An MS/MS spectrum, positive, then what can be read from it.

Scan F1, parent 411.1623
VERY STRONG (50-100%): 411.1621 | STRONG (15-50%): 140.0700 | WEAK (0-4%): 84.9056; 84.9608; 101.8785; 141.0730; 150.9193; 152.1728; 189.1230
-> The ion is C18H28NaO9+. Another ion of the same compound would help confirm this. RT 93 s.

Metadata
Sample origin: Homo sapiens
Mass spectrometer: Q Exactive
Preparation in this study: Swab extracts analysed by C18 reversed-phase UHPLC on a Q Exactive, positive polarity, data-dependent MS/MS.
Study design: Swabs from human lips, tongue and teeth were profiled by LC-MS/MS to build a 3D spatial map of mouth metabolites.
Method: C18 RP-UHPLC, Q Exactive, positive mode
Material: mouth swab
Dataset: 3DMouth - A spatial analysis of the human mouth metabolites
